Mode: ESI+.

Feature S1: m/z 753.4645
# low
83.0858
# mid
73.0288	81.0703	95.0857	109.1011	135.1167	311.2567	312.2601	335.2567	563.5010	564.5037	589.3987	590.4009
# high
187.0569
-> Small ions: 135.1167 C10H15+, 109.1011 C8H13+, 95.0857 C7H11+, 83.0858 C6H11+, 81.0703 C6H9+, 73.0288 C3H5O2+. RT = 19.0 min

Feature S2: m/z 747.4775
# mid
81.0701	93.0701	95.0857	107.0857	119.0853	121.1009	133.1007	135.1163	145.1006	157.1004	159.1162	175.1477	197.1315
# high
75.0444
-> Small ions: 121.1009 C9H13+, 119.0853 C9H11+, 107.0857 C8H11+, 95.0857 C7H11+, 93.0701 C7H9+, 81.0701 C6H9+, 75.0444 C3H7O2+. RT = 19.1 min

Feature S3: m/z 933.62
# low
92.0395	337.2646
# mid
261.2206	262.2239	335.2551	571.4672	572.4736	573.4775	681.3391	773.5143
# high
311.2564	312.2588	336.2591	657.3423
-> No annotation. RT = 19.1 min

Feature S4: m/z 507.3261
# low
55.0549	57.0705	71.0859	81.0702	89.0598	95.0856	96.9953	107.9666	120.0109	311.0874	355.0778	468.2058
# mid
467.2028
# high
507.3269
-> Small ions: 95.0856 C7H11+, 89.0598 C4H9O2+, 81.0702 C6H9+, 71.0859 C5H11+, 57.0705 C4H9+, 55.0549 C4H7+. RT = 19.1 min

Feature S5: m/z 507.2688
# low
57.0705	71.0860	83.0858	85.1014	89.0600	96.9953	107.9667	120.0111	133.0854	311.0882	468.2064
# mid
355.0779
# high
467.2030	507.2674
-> Small ions: 89.0600 C4H9O2+, 71.0860 C5H11+, 57.0705 C4H9+. RT = 19.2 min

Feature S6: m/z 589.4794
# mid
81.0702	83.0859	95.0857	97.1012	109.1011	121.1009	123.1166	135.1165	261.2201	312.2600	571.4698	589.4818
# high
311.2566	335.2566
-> Small ions: 135.1165 C10H15+, 123.1166 C9H15+, 121.1009 C9H13+, 109.1011 C8H13+, 97.1012 C7H13+, 95.0857 C7H11+, 83.0859 C6H11+, 81.0702 C6H9+. RT = 19.2 min

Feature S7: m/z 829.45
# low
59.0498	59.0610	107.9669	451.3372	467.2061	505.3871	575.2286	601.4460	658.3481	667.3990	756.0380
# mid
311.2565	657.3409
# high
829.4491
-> Small ions: 59.0610 C2H7N2+, 59.0498 C3H7O+. RT = 19.3 min

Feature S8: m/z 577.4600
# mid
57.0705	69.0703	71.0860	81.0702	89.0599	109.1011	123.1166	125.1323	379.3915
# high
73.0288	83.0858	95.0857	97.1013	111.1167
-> Small ions: 125.1323 C9H17+, 123.1166 C9H15+, 111.1167 C8H15+, 109.1011 C8H13+, 97.1013 C7H13+, 95.0857 C7H11+, 89.0599 C4H9O2+, 83.0858 C6H11+, 81.0702 C6H9+, 73.0288 C3H5O2+, 71.0860 C5H11+, 69.0703 C5H9+, 57.0705 C4H9+. RT = 19.4 min

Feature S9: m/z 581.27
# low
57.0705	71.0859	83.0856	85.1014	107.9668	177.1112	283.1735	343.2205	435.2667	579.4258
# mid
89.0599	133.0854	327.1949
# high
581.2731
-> Small ions: 89.0599 C4H9O2+, 85.1014 C6H13+, 83.0856 C6H11+, 71.0859 C5H11+, 57.0705 C4H9+. RT = 19.5 min

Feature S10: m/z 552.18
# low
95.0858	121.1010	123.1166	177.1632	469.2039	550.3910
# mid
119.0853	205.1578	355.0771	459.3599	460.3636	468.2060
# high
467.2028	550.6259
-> Small ions: 123.1166 C9H15+, 121.1010 C9H13+, 119.0853 C9H11+, 95.0858 C7H11+. RT = 19.6 min

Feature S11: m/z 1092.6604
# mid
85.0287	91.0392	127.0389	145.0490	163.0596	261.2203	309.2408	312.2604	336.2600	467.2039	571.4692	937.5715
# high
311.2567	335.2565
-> Small ions: 91.0392 C3H7O3+, 85.0287 C4H5O2+. RT = 19.6 min

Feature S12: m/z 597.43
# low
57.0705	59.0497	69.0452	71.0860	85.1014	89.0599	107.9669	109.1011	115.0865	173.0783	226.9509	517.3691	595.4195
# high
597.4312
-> Small ions: 115.0865 C5H11N2O+, 109.1011 C8H13+, 89.0599 C4H9O2+, 85.1014 C6H13+, 71.0860 C5H11+, 69.0452 C3H5N2+, 59.0497 C3H7O+, 57.0705 C4H9+. RT = 19.8 min

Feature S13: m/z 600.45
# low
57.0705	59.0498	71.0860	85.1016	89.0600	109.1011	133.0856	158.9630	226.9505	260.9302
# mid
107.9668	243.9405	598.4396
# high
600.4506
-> Small ions: 109.1011 C8H13+, 89.0600 C4H9O2+, 85.1016 C6H13+, 71.0860 C5H11+, 59.0498 C3H7O+, 57.0705 C4H9+. RT = 19.8 min

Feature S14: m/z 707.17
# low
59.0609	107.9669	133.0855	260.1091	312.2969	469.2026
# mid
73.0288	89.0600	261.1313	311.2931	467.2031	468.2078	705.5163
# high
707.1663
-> Small ions: 89.0600 C4H9O2+, 73.0288 C3H5O2+, 59.0609 C2H7N2+. RT = 19.8 min

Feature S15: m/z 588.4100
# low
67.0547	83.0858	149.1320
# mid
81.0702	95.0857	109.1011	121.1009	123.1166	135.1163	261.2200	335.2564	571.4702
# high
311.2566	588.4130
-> Small ions: 123.1166 C9H15+, 121.1009 C9H13+, 109.1011 C8H13+, 95.0857 C7H11+, 83.0858 C6H11+, 81.0702 C6H9+, 67.0547 C5H7+. RT = 19.8 min

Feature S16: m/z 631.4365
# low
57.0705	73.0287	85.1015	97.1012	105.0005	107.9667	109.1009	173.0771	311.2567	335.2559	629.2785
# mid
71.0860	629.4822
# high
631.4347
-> Small ions: 109.1009 C8H13+, 97.1012 C7H13+, 85.1015 C6H13+, 73.0287 C3H5O2+, 71.0860 C5H11+, 57.0705 C4H9+. RT = 19.9 min

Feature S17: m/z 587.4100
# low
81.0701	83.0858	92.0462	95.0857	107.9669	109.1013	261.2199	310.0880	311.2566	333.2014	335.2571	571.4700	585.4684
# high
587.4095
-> Small ions: 109.1013 C8H13+, 95.0857 C7H11+, 83.0858 C6H11+, 81.0701 C6H9+. RT = 19.9 min

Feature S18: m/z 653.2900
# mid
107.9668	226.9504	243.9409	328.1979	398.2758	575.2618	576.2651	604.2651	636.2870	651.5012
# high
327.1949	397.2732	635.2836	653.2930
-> Unassigned. RT = 19.9 min

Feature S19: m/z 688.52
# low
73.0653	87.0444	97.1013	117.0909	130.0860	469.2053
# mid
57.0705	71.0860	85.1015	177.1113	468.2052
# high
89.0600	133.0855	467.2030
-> Small ions: 97.1013 C7H13+, 89.0600 C4H9O2+, 87.0444 C4H7O2+, 85.1015 C6H13+, 73.0653 C4H9O+, 71.0860 C5H11+, 57.0705 C4H9+. RT = 20.0 min

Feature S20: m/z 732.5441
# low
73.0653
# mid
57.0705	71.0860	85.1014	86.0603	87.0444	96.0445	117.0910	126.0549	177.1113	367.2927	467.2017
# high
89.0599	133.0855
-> Small ions: 96.0445 C5H6NO+, 89.0599 C4H9O2+, 87.0444 C4H7O2+, 86.0603 C4H8NO+, 85.1014 C6H13+, 73.0653 C4H9O+, 71.0860 C5H11+, 57.0705 C4H9+. RT = 20.0 min

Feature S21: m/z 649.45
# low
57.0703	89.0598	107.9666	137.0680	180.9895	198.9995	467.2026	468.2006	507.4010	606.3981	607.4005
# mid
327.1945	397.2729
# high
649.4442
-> Small ions: 89.0598 C4H9O2+, 57.0703 C4H9+. RT = 20.2 min

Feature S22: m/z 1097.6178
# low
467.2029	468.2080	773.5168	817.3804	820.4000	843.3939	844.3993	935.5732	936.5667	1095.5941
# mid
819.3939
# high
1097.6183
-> Unknown. RT = 20.2 min

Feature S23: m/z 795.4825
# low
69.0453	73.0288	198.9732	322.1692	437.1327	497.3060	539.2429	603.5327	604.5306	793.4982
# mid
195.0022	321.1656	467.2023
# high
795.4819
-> Small ions: 73.0288 C3H5O2+, 69.0453 C3H5N2+. RT = 20.2 min

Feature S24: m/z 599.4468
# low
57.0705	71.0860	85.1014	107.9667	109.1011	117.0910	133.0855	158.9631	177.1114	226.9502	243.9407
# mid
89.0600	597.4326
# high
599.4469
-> Small ions: 109.1011 C8H13+, 89.0600 C4H9O2+, 85.1014 C6H13+, 71.0860 C5H11+, 57.0705 C4H9+. RT = 20.3 min

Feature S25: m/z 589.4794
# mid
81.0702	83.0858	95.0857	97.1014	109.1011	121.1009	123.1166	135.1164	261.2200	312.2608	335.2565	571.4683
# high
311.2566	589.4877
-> Small ions: 123.1166 C9H15+, 121.1009 C9H13+, 109.1011 C8H13+, 97.1014 C7H13+, 95.0857 C7H11+, 83.0858 C6H11+, 81.0702 C6H9+. RT = 20.3 min

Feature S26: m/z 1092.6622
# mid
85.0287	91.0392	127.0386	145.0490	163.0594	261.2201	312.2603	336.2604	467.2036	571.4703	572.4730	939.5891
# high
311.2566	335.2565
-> Small ions: 91.0392 C3H7O3+, 85.0287 C4H5O2+. RT = 20.3 min

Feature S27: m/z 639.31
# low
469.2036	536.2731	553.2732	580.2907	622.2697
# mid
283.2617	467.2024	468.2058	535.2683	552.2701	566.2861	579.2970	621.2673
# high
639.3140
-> Unassigned. RT = 20.4 min

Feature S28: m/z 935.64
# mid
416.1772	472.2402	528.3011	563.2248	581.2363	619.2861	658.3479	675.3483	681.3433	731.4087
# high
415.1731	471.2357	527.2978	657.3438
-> Tentative composition C56H88NO10+. What was isolated is the M+1 isotope of that ion. RT = 20.4 min

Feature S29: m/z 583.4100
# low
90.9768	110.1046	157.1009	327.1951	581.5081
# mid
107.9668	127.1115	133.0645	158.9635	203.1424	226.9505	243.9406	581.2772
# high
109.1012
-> Small ions: 157.1009 C12H13+, 109.1012 C8H13+. RT = 20.4 min

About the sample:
Source: Nostoc punctiforme
Acquired on: Q Exactive
Preparation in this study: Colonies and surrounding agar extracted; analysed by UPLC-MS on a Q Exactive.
Sample metadata: extract: agar surrounding colonies; strain: ATCC 29133 (PCC 73102); genotype: pks2 knockout
Project: Nostoc punctiforme ATCC 29133
